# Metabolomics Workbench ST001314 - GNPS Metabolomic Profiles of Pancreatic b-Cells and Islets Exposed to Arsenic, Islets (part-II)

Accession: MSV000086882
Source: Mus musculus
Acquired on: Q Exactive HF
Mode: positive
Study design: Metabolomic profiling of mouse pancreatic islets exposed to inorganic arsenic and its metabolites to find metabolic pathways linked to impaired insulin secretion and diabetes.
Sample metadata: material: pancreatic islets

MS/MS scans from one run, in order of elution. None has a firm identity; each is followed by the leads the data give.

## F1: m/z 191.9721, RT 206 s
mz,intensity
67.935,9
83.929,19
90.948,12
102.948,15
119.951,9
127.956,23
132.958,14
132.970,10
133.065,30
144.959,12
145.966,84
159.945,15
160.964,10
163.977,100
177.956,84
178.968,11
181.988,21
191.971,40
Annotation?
Likely inorganic or metal-containing ion.

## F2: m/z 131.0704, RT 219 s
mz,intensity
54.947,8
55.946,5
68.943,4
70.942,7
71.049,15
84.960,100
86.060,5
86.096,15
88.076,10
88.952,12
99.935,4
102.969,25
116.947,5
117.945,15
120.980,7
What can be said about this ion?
Neutral losses: C2H4O2 to 71.049.

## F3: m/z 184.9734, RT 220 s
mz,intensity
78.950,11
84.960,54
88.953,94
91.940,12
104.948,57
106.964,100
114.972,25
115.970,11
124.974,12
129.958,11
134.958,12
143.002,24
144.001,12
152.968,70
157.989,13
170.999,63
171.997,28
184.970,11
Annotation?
Likely inorganic or metal-containing ion.

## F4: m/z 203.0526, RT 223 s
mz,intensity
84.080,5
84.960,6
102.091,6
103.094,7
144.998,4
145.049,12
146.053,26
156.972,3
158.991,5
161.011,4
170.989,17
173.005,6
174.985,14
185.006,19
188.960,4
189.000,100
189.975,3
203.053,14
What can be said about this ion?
Best ion formula, uncertain: C6H12NaO6+. The call may need more than this one scan. Some main peaks are unassigned, so the spectrum may be mixed.

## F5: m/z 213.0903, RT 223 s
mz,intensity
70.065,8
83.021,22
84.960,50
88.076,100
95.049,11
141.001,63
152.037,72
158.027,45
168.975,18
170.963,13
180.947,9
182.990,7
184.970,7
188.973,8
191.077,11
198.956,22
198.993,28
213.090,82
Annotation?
Tentatively 2-[2-(2-hydroxyethylamino)ethylamino]ethanesulfonic acid, O=S(=O)(O)CCNCCNCCO or a related isomer (C6H16N2O4S, [M+H]+).

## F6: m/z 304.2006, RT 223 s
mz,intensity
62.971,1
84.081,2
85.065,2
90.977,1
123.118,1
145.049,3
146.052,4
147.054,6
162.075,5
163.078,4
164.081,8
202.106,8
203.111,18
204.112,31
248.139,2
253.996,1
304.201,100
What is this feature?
No confident match or formula.

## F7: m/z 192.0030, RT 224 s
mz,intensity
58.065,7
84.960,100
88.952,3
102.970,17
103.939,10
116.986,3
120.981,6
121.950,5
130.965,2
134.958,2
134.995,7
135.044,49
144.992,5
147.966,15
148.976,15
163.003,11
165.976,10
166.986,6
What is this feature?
Likely inorganic or metal-containing ion.

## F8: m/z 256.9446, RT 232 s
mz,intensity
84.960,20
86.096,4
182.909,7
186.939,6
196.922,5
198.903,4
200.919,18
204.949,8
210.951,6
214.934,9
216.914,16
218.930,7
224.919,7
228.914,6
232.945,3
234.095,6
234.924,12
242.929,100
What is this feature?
Likely inorganic or metal-containing ion.

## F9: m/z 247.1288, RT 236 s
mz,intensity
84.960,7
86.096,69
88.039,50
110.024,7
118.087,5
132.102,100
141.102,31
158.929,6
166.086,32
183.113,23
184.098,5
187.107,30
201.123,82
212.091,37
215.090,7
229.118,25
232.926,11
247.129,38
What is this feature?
C10H19N2O5+; most likely C10H18N2O5 as [M+H]+. No structure assigned.
Chance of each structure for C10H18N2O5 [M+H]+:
- aspartylleucine, CC(C)CC(NC(=O)C(N)CC(=O)O)C(=O)O (30%)
- Asp-Ile, CCC(C)C(NC(=O)C(N)CC(=O)O)C(=O)O (23%)
- something else (47%)
Fragment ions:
- 86.096 = C5H12N+
- 88.039 = C3H6NO2+
- 110.024 = C5H4NO2+
- 118.087 = C5H12NO2+
- 132.102 = C6H14NO2+
- 141.102 = C7H13N2O+
- 166.086 = C9H12NO2+ (loss of CH7NO3)
- 183.113 = C9H15N2O2+ (loss of CH2O2 + H2O)
- 187.107 = C8H15N2O3+ (loss of C2H4O2)
- 201.123 = C9H17N2O3+ (loss of CH2O2)
- 212.091 = C10H14NO4+ (loss of H2O + NH3)
- 229.118 = C10H17N2O4+ (loss of H2O)
- 247.129 = precursor

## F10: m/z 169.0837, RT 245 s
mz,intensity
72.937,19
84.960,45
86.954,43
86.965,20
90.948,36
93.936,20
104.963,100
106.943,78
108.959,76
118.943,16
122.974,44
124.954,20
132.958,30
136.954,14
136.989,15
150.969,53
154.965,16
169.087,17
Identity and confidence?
Likely inorganic or metal-containing ion.

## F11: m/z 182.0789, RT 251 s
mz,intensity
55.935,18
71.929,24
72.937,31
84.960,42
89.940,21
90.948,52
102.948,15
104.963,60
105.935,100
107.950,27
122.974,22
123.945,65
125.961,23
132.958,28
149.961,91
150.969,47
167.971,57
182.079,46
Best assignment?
Likely inorganic or metal-containing ion.

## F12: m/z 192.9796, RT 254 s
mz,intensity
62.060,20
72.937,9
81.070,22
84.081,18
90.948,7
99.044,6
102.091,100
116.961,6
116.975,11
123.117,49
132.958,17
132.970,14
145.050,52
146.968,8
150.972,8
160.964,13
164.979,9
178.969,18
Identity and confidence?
Likely inorganic or metal-containing ion. This scan alone may not settle the call.

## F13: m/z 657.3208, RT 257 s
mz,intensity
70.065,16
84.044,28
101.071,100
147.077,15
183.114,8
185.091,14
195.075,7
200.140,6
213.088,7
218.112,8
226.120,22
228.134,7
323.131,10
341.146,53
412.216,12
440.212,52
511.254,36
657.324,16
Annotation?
Unassigned.

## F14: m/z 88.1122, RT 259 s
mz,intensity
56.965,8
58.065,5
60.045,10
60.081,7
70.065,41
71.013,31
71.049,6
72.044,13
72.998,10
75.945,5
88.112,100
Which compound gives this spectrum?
C5H14N+; most likely C5H13N as [M+H]+. No structure assigned.

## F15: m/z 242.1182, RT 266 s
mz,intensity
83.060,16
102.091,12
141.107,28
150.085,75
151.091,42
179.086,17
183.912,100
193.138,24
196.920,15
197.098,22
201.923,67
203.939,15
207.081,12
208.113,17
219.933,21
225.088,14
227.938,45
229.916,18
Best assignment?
Neutral losses: H2O + NH3 to 207.081.

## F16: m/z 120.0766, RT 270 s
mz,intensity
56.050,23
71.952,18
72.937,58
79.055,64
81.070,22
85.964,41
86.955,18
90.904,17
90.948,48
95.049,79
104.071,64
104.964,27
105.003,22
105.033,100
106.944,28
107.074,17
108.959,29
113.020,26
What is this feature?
No annotation.

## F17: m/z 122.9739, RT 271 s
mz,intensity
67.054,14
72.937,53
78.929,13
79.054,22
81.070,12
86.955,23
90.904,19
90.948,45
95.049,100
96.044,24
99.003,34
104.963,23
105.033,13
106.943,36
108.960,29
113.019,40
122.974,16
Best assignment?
Neutral losses: H2O to 104.963, CH4O to 90.948.

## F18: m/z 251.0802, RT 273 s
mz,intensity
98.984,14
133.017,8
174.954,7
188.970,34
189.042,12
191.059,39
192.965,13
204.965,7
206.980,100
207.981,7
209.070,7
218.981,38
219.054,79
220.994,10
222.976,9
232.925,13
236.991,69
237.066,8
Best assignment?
Neutral losses: CH4O to 219.054, C2H4O2 to 191.059.

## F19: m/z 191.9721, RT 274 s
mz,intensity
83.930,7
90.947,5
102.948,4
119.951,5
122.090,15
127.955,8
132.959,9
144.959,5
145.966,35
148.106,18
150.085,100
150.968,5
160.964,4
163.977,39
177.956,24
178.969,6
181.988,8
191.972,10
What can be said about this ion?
Likely inorganic or metal-containing ion.

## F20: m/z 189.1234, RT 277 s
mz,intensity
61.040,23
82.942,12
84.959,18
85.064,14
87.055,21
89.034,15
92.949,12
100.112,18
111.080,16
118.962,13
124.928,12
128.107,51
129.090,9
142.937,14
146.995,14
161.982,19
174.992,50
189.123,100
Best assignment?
Ion formula C8H17N2O3+; adduct and structure open.

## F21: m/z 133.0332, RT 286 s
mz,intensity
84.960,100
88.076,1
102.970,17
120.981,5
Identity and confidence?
Likely inorganic or metal-containing ion.

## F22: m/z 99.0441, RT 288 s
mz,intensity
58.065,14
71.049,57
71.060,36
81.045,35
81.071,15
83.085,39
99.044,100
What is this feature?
C5H7O2+; most likely C5H6O2 as [M+H]+. No structure assigned.

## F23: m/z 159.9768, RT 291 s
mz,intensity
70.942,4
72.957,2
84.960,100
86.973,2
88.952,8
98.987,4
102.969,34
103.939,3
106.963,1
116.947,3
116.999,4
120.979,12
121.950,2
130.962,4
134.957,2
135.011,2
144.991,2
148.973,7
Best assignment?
Likely inorganic or metal-containing ion.

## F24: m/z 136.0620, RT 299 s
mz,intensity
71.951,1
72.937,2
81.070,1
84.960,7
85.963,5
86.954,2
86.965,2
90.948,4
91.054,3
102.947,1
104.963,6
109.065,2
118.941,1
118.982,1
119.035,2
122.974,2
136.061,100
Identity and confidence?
Likely inorganic or metal-containing ion.

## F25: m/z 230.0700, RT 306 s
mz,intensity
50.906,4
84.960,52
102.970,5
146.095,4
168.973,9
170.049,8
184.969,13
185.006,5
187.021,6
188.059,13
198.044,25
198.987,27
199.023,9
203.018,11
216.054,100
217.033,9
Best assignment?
Neutral losses: CH4O to 198.044, C2H2O to 188.059.
